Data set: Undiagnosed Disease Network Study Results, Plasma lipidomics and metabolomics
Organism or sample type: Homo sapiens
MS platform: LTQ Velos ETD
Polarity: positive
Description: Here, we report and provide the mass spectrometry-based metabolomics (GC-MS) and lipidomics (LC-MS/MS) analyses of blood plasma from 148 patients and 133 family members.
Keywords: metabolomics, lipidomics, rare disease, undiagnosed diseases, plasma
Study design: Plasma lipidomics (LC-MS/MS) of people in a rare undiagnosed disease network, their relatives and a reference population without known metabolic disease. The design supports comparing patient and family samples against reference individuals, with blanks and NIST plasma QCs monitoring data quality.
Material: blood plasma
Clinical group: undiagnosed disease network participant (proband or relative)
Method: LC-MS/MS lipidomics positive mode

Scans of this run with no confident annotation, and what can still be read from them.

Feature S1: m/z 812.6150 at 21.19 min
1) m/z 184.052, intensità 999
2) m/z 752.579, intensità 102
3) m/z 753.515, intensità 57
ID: Tentative composition C46H87NO8P+.

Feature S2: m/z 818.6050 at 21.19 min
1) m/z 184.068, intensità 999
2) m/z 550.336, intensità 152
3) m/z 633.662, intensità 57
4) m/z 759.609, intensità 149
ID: Tentative composition C48H85NO7P+. This scan alone may not settle the call. Some main peaks are unassigned, so the spectrum may be mixed.

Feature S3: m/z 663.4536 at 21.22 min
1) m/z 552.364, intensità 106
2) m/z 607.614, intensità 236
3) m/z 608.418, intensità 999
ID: The ion is C42H64O4P+. This scan alone may not settle the call.

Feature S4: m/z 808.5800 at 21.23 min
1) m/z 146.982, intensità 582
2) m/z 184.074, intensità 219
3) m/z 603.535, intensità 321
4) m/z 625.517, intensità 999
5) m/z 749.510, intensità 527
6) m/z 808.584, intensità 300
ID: Mass differences fit C3H9N to 749.510. Assigned ions: 749.510 C41H75NaO8P+, 146.982 C2H5NaO4P+. Tentative composition C44H84NNaO8P+.

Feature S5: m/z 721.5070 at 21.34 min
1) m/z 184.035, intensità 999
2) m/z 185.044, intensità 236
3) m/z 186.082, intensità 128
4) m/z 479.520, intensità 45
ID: Tentative composition C38H73O12+. This scan alone may not settle the call.

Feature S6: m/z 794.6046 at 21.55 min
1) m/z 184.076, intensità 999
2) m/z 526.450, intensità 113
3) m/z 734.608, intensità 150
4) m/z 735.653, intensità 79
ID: Likely formula C46H84NO7P ([M+H]+, ion C46H85NO7P+).

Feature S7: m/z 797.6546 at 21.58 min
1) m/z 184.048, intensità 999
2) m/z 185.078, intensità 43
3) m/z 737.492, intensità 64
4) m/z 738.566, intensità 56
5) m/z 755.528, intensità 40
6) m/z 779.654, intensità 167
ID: Tentative composition C46H90N2O6P+. This scan alone may not settle the call.

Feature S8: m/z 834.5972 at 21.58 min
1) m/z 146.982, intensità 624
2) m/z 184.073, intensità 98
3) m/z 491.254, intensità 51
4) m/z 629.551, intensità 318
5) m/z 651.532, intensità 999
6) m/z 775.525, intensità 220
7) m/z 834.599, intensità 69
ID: Mass differences fit C3H9N to 775.525. Peaks explained: 775.525 C43H77NaO8P+, 491.254 C25H41NaO6P+, 146.982 C2H5NaO4P+. Tentative composition C46H86NNaO8P+.

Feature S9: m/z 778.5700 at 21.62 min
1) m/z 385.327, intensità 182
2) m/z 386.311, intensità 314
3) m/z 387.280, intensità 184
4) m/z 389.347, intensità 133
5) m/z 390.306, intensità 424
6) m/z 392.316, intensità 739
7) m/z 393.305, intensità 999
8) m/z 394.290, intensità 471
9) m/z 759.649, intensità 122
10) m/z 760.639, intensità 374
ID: Tentative composition C45H81NO7P+. This scan alone may not settle the call.

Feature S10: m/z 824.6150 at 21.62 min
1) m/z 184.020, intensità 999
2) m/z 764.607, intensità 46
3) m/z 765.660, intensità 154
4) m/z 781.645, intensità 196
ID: The ion is C47H87NO8P+. This scan alone may not settle the call.

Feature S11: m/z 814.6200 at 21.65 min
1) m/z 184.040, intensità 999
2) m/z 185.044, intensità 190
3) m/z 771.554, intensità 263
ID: Tentatively the lipid PC 38:3 (C46H86NO8P, [M+H]+). What was isolated is the M+2 isotope of that ion.

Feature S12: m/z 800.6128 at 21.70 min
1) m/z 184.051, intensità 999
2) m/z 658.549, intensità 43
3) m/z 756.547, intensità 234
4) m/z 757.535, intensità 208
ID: The ion is C45H87NO8P+. This scan alone may not settle the call.

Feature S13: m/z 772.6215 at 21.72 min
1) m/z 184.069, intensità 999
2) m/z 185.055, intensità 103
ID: The ion is C44H87NO7P+.

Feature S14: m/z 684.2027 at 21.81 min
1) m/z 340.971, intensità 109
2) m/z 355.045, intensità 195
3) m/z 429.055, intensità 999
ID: Likely siloxane background ion. This scan alone may not settle the call.

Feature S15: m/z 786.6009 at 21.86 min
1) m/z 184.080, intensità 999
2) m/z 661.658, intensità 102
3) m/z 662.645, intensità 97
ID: The ion is C44H85NO8P+. This scan alone may not settle the call.

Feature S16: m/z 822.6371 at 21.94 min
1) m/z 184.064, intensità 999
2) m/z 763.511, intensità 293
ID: Tentative composition C48H89NO7P+. This scan alone may not settle the call.

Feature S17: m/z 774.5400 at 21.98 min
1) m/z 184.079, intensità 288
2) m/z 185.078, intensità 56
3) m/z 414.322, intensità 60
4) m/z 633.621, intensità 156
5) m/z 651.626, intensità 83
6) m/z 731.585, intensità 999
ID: Tentative composition C43H78NNaO7P+. This scan alone may not settle the call. Some main peaks are unassigned, so the spectrum may be mixed.

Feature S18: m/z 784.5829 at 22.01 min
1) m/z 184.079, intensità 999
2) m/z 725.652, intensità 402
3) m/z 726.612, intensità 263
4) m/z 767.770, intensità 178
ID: Tentative composition C44H83NO8P+. Some main peaks are unassigned, so the spectrum may be mixed.

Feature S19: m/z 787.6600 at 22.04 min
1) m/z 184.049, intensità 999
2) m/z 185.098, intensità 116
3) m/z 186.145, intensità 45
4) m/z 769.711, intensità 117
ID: Likely the lipid SM 40:2;O2 (C45H89N2O6P, [M+H]+). What was isolated is the M+2 isotope of that ion.

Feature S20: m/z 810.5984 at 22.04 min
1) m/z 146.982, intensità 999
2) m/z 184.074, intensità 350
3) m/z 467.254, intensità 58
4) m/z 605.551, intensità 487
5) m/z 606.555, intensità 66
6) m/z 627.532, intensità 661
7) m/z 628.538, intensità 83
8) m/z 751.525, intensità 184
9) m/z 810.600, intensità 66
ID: Mass differences fit C3H9N to 751.525. The ion is C44H86NNaO8P+. This scan alone may not settle the call.

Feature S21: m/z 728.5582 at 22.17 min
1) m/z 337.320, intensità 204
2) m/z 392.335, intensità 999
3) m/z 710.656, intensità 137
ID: The ion is C41H79NO7P+. This scan alone may not settle the call.

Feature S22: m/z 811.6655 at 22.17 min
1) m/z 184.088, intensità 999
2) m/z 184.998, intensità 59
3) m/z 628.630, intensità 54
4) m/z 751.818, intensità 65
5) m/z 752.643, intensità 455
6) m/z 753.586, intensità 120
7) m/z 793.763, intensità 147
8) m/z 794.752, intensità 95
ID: Likely the lipid SM 42:3;O2 (C47H91N2O6P, [M+H]+). This scan alone may not settle the call.

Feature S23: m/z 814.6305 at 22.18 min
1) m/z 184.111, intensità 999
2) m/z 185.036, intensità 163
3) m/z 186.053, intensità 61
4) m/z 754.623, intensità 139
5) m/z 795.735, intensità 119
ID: Fragment formulas: 185.036 C8H10O3P+, 184.111 C6H19NO3P+. Tentative composition C46H89NO8P+.

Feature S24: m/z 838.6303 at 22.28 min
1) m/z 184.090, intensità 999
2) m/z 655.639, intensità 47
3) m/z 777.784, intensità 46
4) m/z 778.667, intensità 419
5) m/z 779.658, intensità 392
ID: Tentative composition C48H89NO8P+. This scan alone may not settle the call.

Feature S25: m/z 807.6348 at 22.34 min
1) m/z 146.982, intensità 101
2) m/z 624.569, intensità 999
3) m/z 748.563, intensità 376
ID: Mass differences fit C3H9N to 748.563. Fragment formulas: 748.563 C42H80NNaO6P+, 146.982 C2H5NaO4P+. Tentatively the lipid SM 40:2;O2 (C45H89N2O6P, [M+Na]+).

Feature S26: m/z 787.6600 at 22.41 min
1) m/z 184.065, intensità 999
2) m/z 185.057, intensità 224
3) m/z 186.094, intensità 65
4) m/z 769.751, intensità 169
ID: Tentatively the lipid SM 40:2;O2 (C45H89N2O6P, [M+H]+). What was isolated is the M+2 isotope of that ion.

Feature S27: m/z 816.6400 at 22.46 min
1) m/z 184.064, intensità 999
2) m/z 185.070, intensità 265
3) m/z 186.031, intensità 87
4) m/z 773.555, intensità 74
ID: Tentative composition C46H89NO8P+. What was isolated is the M+2 isotope of that ion.

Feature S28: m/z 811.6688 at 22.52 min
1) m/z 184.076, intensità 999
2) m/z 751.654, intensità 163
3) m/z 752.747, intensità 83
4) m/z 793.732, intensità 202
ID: Tentatively the lipid SM 42:3;O2 (C47H91N2O6P, [M+H]+).

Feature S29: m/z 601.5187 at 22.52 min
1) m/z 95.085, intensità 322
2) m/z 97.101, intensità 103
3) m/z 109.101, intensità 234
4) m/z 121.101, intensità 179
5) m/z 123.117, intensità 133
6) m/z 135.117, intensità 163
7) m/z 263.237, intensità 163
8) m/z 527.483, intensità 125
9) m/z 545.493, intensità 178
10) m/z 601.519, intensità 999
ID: Fragment formulas: 109.101 C8H13+, 95.085 C7H11+. Tentative composition C39H69O4+.

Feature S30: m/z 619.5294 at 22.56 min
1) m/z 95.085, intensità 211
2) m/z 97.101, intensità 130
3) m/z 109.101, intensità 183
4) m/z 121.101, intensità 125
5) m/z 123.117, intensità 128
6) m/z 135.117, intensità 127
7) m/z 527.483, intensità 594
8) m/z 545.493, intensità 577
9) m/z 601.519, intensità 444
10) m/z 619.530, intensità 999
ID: Mass differences fit H2O to 601.519. Main product ions: 601.519 C39H69O4+, 545.493 C36H65O3+, 527.483 C36H63O2+, 109.101 C8H13+, 97.101 C7H13+, 95.085 C7H11+. Likely formula C39H70O5 ([M+H]+, ion C39H71O5+).

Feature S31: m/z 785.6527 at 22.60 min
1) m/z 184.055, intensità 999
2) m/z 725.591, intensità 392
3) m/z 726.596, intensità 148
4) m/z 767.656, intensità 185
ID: Tentative composition C45H90N2O6P+. This scan alone may not settle the call. Some main peaks are unassigned, so the spectrum may be mixed.

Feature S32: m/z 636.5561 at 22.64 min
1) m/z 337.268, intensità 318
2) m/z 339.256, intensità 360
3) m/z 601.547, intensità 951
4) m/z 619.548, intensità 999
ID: Tentative composition C39H74NO5+.

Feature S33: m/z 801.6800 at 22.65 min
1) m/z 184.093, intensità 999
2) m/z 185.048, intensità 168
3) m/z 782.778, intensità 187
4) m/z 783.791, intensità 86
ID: Tentative composition C46H92N2O6P+. What was isolated is the M+2 isotope of that ion.

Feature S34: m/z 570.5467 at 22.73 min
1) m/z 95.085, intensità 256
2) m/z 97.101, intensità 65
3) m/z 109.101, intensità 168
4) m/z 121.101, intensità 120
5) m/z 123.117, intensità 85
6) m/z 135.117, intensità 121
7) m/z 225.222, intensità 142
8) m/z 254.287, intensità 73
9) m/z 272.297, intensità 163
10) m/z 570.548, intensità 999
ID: Tentative composition C35H72NO4+. This scan alone may not settle the call.
